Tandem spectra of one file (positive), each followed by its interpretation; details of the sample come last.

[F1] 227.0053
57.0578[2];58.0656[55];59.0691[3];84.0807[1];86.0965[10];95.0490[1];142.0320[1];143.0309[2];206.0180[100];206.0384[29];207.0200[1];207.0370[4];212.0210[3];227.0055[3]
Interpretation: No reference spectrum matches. No confident formula. Elutes at 2.3 min.

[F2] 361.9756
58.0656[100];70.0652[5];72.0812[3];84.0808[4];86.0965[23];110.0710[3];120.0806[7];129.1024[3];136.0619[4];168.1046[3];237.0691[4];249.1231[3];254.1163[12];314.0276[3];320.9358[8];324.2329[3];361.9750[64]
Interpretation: Ion C13H18Br2NO+, likely [M+H]+ of C13H17Br2NO; structure open. Estimated probability 0.77. Elutes at 2.3 min.
Peak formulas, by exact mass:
  58.0656 C3H8N+
  70.0652 C4H8N+
  84.0808 C5H10N+
  86.0965 C5H12N+
  120.0806 C8H10N+
  361.9750 precursor

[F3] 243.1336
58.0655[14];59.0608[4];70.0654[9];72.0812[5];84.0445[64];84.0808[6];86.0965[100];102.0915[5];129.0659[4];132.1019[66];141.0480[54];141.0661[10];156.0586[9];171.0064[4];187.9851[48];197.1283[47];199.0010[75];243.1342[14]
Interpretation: Ion C11H19N2O4+, likely [M+H]+ of C11H18N2O4; structure open. Class: Carboxylic acids and derivatives. Estimated probability 0.84. Elutes at 2.3 min.
Possible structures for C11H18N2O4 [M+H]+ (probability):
  Pyroglutamylleucine, CC(C)CC(NC(=O)C1CCC(=O)N1)C(=O)O, p=11%
  PyroglutamylIsoleucine, CCC(C)C(NC(=O)C1CCC(=O)N1)C(=O)O, p=6%
  none of these, p=83%
Peak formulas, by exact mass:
  58.0655 C3H8N+
  59.0608 C2H7N2+
  70.0654 C4H8N+
  72.0812 C4H10N+
  84.0445 C4H6NO+
  84.0808 C5H10N+
  86.0965 C5H12N+
  102.0915 C5H12NO+
  132.1019 C6H14NO2+
  141.0661 C6H9N2O2+
  197.1283 C10H17N2O2+
  243.1342 precursor

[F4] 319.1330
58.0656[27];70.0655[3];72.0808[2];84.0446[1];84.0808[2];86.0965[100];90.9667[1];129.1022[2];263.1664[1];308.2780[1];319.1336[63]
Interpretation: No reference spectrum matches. Formula candidates: C13H23N2O5S+ 0.09. By mass alone: 86.0965 C5H12N+, 58.0656 C3H8N+. Elutes at 2.3 min.

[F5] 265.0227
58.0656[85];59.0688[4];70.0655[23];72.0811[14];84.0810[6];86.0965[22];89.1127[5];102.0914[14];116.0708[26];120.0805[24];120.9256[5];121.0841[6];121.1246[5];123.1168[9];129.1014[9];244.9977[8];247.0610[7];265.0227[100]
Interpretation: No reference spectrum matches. No confident formula. By mass alone: 116.0708 C5H10NO2+, 84.0810 C5H10N+, 70.0655 C4H8N+, 58.0656 C3H8N+. Elutes at 2.3 min.

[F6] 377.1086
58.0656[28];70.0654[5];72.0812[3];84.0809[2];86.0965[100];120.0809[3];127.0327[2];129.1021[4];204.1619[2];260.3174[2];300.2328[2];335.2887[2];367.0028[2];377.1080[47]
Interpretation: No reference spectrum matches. No confident formula. By mass alone: 86.0965 C5H12N+, 70.0654 C4H8N+, 58.0656 C3H8N+. Elutes at 2.3 min.

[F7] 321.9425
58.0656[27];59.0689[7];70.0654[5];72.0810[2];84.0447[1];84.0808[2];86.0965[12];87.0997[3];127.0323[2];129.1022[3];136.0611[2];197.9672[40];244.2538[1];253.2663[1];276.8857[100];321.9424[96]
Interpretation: Ion C10H14Br2NO+, likely [M+H]+ of C10H13Br2NO; structure open. A better scan would help confirm this. Estimated probability 0.85. Elutes at 2.2 min.
Possible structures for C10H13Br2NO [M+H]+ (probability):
  2,6-dibromo-4-[2-(dimethylamino)ethyl]phenol, CN(C)CCc1cc(Br)c(O)c(Br)c1, p=25%
  none of these, p=75%
Peak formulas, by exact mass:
  58.0656 C3H8N+
  70.0654 C4H8N+
  86.0965 C5H12N+
  197.9672 C8H7BrO+•
  276.8857 C8H7Br2O+
  321.9424 precursor

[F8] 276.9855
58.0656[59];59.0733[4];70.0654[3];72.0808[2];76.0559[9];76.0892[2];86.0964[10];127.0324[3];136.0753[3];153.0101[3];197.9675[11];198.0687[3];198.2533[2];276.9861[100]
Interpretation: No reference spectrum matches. No confident formula. By mass alone: 70.0654 C4H8N+, 58.0656 C3H8N+. Elutes at 2.2 min.

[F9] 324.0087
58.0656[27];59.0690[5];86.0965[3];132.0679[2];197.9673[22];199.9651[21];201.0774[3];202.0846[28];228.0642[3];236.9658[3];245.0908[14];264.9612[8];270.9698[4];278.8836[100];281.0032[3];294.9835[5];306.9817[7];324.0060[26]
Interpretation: Tentative composition C11H11BrN5O2+. Elutes at 2.2 min.

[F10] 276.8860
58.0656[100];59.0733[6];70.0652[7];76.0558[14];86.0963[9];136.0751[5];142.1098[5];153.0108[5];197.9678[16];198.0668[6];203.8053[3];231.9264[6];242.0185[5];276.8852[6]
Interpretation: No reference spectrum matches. No confident formula. By mass alone: 70.0652 C4H8N+, 58.0656 C3H8N+. Elutes at 2.3 min.

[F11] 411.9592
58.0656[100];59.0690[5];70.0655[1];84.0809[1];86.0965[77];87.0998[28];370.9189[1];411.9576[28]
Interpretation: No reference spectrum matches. No confident formula. By mass alone: 86.0965 C5H12N+, 58.0656 C3H8N+. Elutes at 2.3 min.

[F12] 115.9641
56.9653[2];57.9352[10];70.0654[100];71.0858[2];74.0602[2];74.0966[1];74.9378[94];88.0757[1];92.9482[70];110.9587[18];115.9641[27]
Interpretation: Likely inorganic or metal-containing ion. Estimated probability 0.80. Elutes at 2.3 min.

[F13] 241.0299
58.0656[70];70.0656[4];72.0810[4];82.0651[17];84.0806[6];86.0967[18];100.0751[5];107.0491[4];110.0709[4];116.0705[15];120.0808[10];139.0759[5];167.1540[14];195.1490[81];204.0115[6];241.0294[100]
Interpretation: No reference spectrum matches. No confident formula. Elutes at 2.3 min.

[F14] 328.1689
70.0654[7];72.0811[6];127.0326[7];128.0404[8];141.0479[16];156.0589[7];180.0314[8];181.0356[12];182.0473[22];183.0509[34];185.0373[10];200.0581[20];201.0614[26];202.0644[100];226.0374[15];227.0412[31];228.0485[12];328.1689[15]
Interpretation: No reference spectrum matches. No confident formula. By mass alone: 72.0811 C4H10N+, 70.0654 C4H8N+. Elutes at 2.3 min.

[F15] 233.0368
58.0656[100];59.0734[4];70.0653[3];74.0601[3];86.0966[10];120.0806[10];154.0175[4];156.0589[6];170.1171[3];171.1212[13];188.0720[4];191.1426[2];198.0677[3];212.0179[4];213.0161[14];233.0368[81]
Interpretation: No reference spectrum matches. No confident formula. Elutes at 2.3 min.

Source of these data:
Source given for the study: environmental samples
MS platform: Q Exactive
Study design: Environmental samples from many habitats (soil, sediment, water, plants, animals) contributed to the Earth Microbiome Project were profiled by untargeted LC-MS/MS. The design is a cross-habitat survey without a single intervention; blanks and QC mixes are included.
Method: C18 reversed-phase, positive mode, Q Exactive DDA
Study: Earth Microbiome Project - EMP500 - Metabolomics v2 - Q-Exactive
